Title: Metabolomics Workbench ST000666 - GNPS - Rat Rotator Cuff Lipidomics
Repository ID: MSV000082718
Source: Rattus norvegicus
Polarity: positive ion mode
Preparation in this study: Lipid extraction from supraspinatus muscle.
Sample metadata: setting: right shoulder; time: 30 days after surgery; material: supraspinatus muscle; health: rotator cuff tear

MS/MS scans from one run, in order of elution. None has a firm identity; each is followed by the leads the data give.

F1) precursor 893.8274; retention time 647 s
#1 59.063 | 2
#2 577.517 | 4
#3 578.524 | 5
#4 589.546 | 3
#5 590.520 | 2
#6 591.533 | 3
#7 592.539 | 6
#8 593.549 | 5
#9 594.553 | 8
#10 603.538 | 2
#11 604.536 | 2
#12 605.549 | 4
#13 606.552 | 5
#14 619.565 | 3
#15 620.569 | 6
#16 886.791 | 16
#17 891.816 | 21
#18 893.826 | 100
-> Tentative composition C55H109N2O6+. Another ion of the same compound would help confirm this.

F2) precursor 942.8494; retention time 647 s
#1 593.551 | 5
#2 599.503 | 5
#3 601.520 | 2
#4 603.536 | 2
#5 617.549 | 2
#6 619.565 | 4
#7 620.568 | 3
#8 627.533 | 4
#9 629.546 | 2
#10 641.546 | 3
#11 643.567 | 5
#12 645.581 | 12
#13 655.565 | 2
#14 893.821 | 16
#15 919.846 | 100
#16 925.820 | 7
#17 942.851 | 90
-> The ion is C60H112NO6+.

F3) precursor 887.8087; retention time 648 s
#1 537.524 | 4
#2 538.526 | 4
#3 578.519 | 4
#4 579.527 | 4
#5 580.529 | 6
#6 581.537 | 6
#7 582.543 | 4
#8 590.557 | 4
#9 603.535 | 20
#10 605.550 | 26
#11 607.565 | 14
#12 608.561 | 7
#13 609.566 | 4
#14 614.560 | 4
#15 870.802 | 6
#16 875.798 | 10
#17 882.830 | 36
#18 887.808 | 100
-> Tentative composition C57H107O6+.

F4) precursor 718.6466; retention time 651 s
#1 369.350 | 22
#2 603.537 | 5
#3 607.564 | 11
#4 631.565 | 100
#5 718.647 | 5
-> Tentative composition C49H84NO2+. A better scan would help confirm this.
Peaks:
- 718.647 C49H84NO2+ (precursor)
- 631.565 C44H73NO+•
- 369.350 C27H45+

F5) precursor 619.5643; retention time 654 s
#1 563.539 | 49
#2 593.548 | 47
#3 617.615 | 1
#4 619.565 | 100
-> Reads as inorganic or metal-containing ion.

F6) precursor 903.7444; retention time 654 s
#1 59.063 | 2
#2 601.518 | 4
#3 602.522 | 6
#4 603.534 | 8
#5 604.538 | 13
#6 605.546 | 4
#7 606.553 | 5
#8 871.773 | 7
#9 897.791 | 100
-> Tentative composition C59H99O6+.

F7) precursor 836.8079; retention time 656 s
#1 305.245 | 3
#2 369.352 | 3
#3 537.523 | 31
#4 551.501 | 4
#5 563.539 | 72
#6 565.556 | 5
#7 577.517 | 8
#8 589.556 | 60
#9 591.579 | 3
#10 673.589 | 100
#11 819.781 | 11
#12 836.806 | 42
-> The ion is C53H106NO5+. Much of the strong signal is not assigned to this ion.

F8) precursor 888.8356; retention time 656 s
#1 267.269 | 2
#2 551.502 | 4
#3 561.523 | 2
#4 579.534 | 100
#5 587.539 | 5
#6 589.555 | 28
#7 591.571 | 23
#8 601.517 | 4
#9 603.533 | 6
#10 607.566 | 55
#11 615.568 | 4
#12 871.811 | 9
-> Likely formula C57H106O5 ([M+NH4]+, ion C57H110NO5+). Class: Glycerolipids. A better scan would help confirm this.
Peaks:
- 871.811 C57H107O5+ (loss of NH3)
- 615.568 C41H75O3+
- 607.566 C39H75O4+
- 603.533 C39H71O4+
- 591.571 C39H75O3+
- 589.555 C39H73O3+
- 587.539 C39H71O3+
- 579.534 C37H71O4+
- 551.502 C35H67O4+

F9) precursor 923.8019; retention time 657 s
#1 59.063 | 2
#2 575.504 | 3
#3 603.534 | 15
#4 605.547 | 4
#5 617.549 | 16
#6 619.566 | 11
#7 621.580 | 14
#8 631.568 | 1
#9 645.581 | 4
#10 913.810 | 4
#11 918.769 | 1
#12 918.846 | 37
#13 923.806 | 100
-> The ion is C58H108NaO6+.

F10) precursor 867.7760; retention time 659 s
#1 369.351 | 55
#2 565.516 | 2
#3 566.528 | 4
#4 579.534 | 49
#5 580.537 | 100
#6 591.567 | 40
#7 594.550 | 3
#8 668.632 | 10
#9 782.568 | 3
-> Tentative composition C55H104NaO5+. Another ion of the same compound would help confirm this.
Peaks:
- 591.567 C37H76NaO3+

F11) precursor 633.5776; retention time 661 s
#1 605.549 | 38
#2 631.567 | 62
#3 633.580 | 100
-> Reads as inorganic or metal-containing ion.

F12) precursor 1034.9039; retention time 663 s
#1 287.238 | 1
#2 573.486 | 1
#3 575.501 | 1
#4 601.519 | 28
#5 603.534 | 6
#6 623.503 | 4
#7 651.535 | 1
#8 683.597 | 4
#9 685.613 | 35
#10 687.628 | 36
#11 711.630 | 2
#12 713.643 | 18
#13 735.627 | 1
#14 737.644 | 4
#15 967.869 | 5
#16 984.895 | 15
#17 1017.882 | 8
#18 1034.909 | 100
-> Tentative composition C67H120NO6+.
Peaks:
- 1034.909 C67H120NO6+ (precursor)
- 1017.882 C67H117O6+ (loss of NH3)
- 984.895 C63H118NO6+ (loss of C4H2)
- 967.869 C63H115O6+ (loss of C4H5N)
- 737.644 C49H85O4+
- 713.643 C47H85O4+
- 711.630 C47H83O4+
- 687.628 C45H83O4+
- 685.613 C45H81O4+
- 683.597 C45H79O4+
- 623.503 C41H67O4+
- 603.534 C39H71O4+
- 601.519 C39H69O4+

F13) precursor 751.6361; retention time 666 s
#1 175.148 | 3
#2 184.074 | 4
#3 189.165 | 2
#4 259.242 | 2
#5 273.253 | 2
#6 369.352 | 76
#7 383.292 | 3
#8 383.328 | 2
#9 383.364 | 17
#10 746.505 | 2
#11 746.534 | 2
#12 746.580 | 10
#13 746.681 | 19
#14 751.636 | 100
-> Tentatively the lipid CE 24:4 (C51H84O2, [M+Na]+).
Peaks:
- 751.636 C51H84NaO2+ (precursor)
- 383.292 C24H40NaO2+
- 369.352 C27H45+

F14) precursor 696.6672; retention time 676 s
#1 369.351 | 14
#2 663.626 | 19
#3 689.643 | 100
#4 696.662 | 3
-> Tentative composition C47H86NO2+. Much of the strong signal is not assigned to this ion.

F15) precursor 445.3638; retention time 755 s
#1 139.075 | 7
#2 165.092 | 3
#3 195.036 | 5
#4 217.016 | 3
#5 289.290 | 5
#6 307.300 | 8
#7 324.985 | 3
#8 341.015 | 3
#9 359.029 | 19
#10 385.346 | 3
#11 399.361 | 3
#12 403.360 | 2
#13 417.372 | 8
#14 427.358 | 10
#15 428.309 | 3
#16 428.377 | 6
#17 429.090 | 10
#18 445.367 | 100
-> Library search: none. No confident formula. By mass alone: 165.092 C10H13O2+.

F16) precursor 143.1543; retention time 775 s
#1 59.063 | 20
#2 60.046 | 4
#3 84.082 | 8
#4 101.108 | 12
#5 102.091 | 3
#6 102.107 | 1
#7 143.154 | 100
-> Tentative composition C8H19N2+. A better scan would help confirm this.

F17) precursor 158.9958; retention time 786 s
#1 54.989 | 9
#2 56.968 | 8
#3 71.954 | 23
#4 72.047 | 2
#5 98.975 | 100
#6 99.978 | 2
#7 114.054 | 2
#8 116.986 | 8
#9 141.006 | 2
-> Reads as inorganic or metal-containing ion.

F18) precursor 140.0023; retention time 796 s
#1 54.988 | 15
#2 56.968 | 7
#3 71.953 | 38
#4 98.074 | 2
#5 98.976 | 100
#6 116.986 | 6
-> Reads as inorganic or metal-containing ion.

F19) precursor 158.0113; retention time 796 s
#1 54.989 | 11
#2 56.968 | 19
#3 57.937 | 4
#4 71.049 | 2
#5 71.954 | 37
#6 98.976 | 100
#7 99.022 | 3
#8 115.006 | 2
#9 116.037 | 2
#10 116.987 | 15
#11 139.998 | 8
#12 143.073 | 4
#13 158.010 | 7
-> Reads as inorganic or metal-containing ion.

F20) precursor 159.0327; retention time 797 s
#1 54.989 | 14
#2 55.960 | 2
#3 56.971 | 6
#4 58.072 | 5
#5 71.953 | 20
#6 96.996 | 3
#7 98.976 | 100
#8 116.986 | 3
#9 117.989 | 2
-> Reads as inorganic or metal-containing ion.

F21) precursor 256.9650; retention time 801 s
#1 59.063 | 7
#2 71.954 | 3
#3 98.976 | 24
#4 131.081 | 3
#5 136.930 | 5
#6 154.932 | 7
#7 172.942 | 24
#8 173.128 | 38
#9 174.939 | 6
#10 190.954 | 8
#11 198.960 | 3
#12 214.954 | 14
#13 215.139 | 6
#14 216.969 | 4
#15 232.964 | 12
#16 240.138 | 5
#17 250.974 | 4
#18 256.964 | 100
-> Reads as inorganic or metal-containing ion.

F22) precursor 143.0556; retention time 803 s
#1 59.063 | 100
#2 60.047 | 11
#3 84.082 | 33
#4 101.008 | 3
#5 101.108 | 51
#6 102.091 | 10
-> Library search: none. No confident formula.

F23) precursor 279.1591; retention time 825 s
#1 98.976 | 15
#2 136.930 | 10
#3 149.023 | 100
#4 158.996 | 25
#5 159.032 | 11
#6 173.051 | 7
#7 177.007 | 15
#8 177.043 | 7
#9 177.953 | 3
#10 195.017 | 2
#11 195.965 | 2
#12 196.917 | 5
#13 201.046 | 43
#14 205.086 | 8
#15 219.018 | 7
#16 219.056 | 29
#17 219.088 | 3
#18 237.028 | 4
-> Reads as calcium adduct ion (CaC10H27N2O4+).

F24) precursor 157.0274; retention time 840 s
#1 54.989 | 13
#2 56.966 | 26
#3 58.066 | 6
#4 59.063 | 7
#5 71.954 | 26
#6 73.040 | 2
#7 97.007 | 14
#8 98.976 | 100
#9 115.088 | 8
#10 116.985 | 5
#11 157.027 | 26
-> Reads as inorganic or metal-containing ion.
